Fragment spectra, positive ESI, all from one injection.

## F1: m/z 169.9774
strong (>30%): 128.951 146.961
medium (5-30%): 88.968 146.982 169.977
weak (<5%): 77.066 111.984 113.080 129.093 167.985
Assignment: Likely inorganic or metal-containing ion. RT = 907 s

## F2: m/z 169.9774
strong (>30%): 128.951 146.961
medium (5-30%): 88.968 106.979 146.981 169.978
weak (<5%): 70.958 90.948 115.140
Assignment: Likely inorganic or metal-containing ion. RT = 950 s

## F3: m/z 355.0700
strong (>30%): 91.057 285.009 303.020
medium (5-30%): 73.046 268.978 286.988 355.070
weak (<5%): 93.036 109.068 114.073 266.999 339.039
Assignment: Likely siloxane background ion. RT = 953 s

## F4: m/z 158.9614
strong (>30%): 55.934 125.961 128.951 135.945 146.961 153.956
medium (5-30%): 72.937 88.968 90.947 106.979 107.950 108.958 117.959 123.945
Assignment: Likely inorganic or metal-containing ion. RT = 973 s

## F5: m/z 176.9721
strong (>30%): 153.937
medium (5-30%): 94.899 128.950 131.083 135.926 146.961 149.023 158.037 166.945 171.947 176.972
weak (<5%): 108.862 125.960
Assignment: Likely inorganic or metal-containing ion. RT = 982 s

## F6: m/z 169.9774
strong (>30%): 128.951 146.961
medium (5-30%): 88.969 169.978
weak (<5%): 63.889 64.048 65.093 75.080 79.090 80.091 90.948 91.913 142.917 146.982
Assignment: Likely inorganic or metal-containing ion. RT = 994 s

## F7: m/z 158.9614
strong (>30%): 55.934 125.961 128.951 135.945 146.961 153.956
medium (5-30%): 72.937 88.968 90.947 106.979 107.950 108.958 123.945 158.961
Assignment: Likely inorganic or metal-containing ion. RT = 998 s

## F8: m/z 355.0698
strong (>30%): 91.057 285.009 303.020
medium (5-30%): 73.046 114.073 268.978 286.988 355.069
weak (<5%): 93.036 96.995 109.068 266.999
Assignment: Likely siloxane background ion. RT = 1001 s

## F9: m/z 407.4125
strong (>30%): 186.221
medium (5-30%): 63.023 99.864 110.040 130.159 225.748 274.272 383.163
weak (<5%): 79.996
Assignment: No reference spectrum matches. Formula: undetermined. Small ions: 130.159 C8H20N+, 63.023 C5H3+. RT = 1008 s

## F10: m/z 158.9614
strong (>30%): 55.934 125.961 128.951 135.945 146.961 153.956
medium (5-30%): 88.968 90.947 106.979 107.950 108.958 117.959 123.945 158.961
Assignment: Likely inorganic or metal-containing ion. RT = 1037 s

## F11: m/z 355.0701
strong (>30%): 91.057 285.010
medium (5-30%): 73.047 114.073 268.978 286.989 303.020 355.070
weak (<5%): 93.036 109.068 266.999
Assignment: Likely siloxane background ion. RT = 1055 s

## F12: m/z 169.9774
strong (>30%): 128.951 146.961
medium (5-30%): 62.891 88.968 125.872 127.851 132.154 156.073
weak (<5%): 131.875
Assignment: Likely inorganic or metal-containing ion. RT = 1066 s

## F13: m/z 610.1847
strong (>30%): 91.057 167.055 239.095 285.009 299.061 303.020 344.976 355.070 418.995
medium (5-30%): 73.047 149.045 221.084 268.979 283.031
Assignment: Likely siloxane background ion. RT = 1092 s

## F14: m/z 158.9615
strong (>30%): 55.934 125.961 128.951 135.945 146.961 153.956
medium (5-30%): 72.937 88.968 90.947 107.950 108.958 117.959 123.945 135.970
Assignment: Likely inorganic or metal-containing ion. RT = 1098 s

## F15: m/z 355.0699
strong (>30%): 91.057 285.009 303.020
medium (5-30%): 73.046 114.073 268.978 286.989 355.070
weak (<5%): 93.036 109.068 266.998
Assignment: Likely siloxane background ion. RT = 1111 s

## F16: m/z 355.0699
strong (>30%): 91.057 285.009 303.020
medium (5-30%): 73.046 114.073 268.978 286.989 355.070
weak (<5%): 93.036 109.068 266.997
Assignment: Likely siloxane background ion. RT = 1138 s

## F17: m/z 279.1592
strong (>30%): 149.023 [C8H5O3+] 219.057
medium (5-30%): 54.060 64.976 70.948 75.995 81.953 84.002 108.894 117.849 263.117
Assignment: Ion C16H23O4+, likely [M+H]+ of C16H22O4; structure open. Likely class: Benzene and substituted derivatives. RT = 1151 s.
Chance of each structure for C16H22O4 [M+H]+: 0.17 Octyl hydrogen phthalate, CCCCCCCCOC(=O)c1ccccc1C(=O)O; 0.05 Dibutyl phthalate, CCCCOC(=O)c1ccccc1C(=O)OCCCC; 0.78 none of these

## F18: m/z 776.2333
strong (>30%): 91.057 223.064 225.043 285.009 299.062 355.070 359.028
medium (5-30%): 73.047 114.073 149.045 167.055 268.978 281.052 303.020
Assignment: Likely siloxane background ion. RT = 1204 s

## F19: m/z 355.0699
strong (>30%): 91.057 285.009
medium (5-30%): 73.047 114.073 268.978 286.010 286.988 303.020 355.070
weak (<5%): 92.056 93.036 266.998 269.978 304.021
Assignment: Likely siloxane background ion. RT = 1227 s

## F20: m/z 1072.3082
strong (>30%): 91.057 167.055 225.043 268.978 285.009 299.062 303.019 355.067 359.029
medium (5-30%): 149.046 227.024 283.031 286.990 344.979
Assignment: Likely siloxane background ion. RT = 1227 s

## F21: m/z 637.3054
strong (>30%): 337.024 [C11H15O8P2+] 393.086 [C15H23O8P2+] 525.180 [C25H35O8P2+]
medium (5-30%): 83.049 [C5H7O+] 147.117 [C11H15+] 239.047 [C11H12O4P+] 295.109 [C15H20O4P+] 338.027 394.089 469.117 [C21H27O8P2+] 526.183 581.243 [C29H43O8P2+] 582.245
weak (<5%): 57.070 [C4H9+]
Assignment: Ion C33H51O8P2+, likely [M+H]+ of C33H50O8P2; structure open. Likely class: Organic phosphoric acids and derivatives. RT = 1251 s.
Chance of each structure for C33H50O8P2 [M+H]+: 0.48 CC(C)(C)c1ccc(OP2(=O)OCC3(CO2)COP(=O)(Oc2ccc(C(C)(C)C)cc2C(C)(C)C)OC3)c(C(C)(C)C)c1; 0.52 none of these

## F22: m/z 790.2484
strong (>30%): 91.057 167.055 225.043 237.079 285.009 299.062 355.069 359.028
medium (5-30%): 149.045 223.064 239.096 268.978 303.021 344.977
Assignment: Likely siloxane background ion. RT = 1267 s

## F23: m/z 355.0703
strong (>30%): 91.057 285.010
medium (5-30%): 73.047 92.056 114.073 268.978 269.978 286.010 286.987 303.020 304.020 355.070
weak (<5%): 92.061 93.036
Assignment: Likely siloxane background ion. RT = 1298 s

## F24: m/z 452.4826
strong (>30%): 452.482 [C30H62NO+ (precursor)]
medium (5-30%): 256.263 [C16H34NO+]
weak (<5%): 214.253 [C14H32N+] 257.267 284.295 [C18H38NO+]
Assignment: [M+H]+ of C30H61NO; a weak lead is N-tetradecylhexadecanamide, CCCCCCCCCCCCCCCC(=O)NCCCCCCCCCCCCCC or something close to it. Likely class: Fatty Acyls. RT = 1304 s.
Chance of each structure for C30H61NO [M+H]+: 0.56 N-tetradecylhexadecanamide, CCCCCCCCCCCCCCCC(=O)NCCCCCCCCCCCCCC; 0.04 N-dodecyloctadecanamide, CCCCCCCCCCCCCCCCCC(=O)NCCCCCCCCCCCC; 0.40 none of these

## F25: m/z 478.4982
strong (>30%): 240.268 [C16H34N+] 241.272
medium (5-30%): 69.070 [C5H9+] 71.085 [C5H11+] 83.085 [C6H11+] 85.101 [C6H13+] 95.085 [C7H11+] 97.101 [C7H13+] 239.237 [C16H31O+] 256.263 [C16H34NO+] 268.299 [C18H38N+] 269.303 478.498 [C32H64NO+ (precursor)]
weak (<5%): 111.117 [C8H15+]
Assignment: Ion C32H64NO+, likely [M+H]+ of C32H63NO; structure open. RT = 1328 s.
Chance of each structure for C32H63NO [M+H]+: 0.44 N-[(Z)-hexadec-9-enyl]hexadecanamide, CCCCCCC=CCCCCCCCCNC(=O)CCCCCCCCCCCCCCC; 0.16 N-[(Z)-octadec-9-enyl]tetradecanamide, CCCCCCCCC=CCCCCCCCCNC(=O)CCCCCCCCCCCCC; 0.40 none of these

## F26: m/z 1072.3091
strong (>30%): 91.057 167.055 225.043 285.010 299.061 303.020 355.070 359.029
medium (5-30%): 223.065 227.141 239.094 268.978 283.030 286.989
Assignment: Likely siloxane background ion. RT = 1328 s

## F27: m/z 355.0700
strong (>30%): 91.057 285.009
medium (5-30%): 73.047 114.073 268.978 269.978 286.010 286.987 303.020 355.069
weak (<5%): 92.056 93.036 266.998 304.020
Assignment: Likely siloxane background ion. RT = 1330 s

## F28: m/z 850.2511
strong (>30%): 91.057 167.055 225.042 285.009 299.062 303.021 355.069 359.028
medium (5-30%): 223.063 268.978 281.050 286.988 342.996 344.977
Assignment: Likely siloxane background ion. RT = 1342 s

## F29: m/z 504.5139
strong (>30%): 256.263 [C16H34NO+] 266.284 [C18H36N+] 267.287
medium (5-30%): 69.070 [C5H9+] 81.070 [C6H9+] 83.085 [C6H11+] 95.085 [C7H11+] 97.101 [C7H13+] 109.101 [C8H13+] 111.117 [C8H15+] 123.117 [C9H15+] 257.267 504.514 [C34H66NO+ (precursor)]
weak (<5%): 67.054 [C5H7+]
Assignment: [M+H]+ of C34H65NO; a weak lead is N-[(9Z,12Z)-octadeca-9,12-dienyl]hexadecanamide, CCCCCC=CCC=CCCCCCCCCNC(=O)CCCCCCCCCCCCCCC or something close to it. Likely class: Fatty Acyls. RT = 1347 s.
Chance of each structure for C34H65NO [M+H]+: 0.63 N-[(9Z,12Z)-octadeca-9,12-dienyl]hexadecanamide, CCCCCC=CCC=CCCCCCCCCNC(=O)CCCCCCCCCCCCCCC; 0.37 none of these

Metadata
Acquired on: LTQ Orbitrap Elite
Study design: Non-targeted LC-MS/MS of the exometabolome of an Ostreopsis dinoflagellate culture. Supernatant was extracted on PPL cartridges at pH 2 and pH 8 and compared with blanks and a palytoxin standard.
This injection: run type: blank
Title: Non-targted LC-MS/MS of Ostreopsis exometabolome from culture PPL extracts and PLTX standard
